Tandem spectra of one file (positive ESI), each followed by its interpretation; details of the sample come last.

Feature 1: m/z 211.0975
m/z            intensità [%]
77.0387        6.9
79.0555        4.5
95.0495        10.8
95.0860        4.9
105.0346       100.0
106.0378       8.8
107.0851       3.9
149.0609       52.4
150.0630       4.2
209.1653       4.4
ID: Composition C11H15O4+; not identified further. A better scan would help confirm this. tR 4.2 min.

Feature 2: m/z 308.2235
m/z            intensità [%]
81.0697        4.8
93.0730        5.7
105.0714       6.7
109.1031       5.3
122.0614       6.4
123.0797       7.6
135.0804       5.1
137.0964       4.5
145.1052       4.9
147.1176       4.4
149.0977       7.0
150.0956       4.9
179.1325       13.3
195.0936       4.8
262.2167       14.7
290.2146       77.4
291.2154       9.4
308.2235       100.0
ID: Composition C18H30NO3+; not identified further. A better scan would help confirm this. tR 4.3 min.

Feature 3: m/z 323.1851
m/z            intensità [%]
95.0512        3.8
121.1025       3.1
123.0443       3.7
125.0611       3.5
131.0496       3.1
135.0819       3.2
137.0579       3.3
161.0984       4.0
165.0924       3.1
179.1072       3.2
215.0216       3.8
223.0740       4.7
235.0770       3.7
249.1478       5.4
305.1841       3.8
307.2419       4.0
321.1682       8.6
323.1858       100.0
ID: Best ion formula, uncertain: C18H27O5+. tR 4.1 min.

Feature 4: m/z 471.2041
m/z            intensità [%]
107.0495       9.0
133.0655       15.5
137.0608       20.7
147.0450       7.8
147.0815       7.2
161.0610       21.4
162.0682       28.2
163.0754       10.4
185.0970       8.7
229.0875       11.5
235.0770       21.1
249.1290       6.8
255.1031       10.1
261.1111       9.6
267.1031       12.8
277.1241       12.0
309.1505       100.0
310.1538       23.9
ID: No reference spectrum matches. No confident formula. Neutral losses: C6H10O5 to 309.1505. Small ions: 107.0495 C7H7O+. tR 4.5 min.

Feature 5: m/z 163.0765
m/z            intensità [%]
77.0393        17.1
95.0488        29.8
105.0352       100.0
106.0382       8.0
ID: Best ion formula, uncertain: C10H11O2+. A better scan would help confirm this. Much of the strong signal is not assigned to this ion. tR 4.5 min.

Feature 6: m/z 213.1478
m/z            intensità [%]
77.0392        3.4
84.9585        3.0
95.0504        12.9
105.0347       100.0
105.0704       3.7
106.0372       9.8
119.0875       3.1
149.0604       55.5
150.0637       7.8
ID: Best ion formula, uncertain: C12H21O3+. This spectrum alone may not be enough to confirm it. tR 4.4 min.

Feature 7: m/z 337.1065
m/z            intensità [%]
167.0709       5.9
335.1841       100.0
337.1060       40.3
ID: Best ion formula, uncertain: C18H18NaO5+. A better scan would help confirm this. Much of the strong signal is not assigned to this ion. tR 4.4 min.

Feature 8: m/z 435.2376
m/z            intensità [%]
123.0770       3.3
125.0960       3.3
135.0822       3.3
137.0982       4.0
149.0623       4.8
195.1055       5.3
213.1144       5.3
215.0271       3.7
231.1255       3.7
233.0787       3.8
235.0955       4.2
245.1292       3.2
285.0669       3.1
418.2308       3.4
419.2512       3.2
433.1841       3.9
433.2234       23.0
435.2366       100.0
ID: Best ion formula, uncertain: C24H35O7+. tR 4.4 min.

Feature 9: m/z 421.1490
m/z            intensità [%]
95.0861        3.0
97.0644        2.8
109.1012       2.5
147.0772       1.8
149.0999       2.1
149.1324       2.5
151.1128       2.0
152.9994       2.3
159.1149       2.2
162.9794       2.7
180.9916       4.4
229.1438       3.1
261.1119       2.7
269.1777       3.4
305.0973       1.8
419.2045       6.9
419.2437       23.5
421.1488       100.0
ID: Best ion formula, uncertain: C19H26NaO9+. A better scan would help confirm this. tR 4.5 min.

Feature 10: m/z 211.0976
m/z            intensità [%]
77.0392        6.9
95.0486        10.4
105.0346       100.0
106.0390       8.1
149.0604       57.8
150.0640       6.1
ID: Composition C11H15O4+; not identified further. A better scan would help confirm this. tR 3.9 min.

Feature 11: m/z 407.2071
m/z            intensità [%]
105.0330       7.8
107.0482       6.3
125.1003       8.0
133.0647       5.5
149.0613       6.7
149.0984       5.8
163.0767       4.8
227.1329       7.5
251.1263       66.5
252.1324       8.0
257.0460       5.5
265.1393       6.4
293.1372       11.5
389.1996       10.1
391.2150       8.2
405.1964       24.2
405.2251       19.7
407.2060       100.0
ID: Best ion formula, uncertain: C22H31O7+. A better scan would help confirm this. tR 4.2 min.

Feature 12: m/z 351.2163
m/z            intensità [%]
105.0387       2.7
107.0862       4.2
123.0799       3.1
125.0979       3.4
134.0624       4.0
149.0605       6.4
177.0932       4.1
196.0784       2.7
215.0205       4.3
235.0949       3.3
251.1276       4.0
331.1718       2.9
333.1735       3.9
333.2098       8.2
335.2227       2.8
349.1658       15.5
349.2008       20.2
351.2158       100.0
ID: Best ion formula, uncertain: C20H31O5+. tR 3.9 min.

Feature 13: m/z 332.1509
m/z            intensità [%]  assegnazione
105.0340       26.8           C7H5O+ benzoyl
149.0607       100.0          C9H9O2+ (*CCOC(=O)c1ccccc1)
150.0634       9.2
209.1194       4.9
ID: Likely Diethylene glycol dibenzoate, O=C(OCCOCCOC(=O)c1ccccc1)c1ccccc1 (C18H18O5, [M+NH4]+). A better scan would help confirm this. tR 4.4 min.
Structure candidates for C18H18O5 [M+NH4]+, most likely first: Diethylene glycol dibenzoate, O=C(OCCOCCOC(=O)c1ccccc1)c1ccccc1 0.85; something else 0.15

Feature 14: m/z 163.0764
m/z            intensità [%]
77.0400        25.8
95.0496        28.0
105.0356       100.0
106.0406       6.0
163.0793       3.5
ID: Best ion formula, uncertain: C10H11O2+. A better scan would help confirm this. Much of the strong signal is not assigned to this ion. tR 4.5 min.

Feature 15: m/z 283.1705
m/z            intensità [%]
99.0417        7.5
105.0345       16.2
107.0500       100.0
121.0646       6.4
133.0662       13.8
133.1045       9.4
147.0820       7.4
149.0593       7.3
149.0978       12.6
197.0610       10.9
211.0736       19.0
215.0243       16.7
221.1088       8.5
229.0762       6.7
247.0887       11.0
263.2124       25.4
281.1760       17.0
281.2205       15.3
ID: Best ion formula, uncertain: C19H23O2+. A better scan would help confirm this. tR 4.2 min.

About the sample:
Species: Homo sapiens
MS platform: maXis
Preparation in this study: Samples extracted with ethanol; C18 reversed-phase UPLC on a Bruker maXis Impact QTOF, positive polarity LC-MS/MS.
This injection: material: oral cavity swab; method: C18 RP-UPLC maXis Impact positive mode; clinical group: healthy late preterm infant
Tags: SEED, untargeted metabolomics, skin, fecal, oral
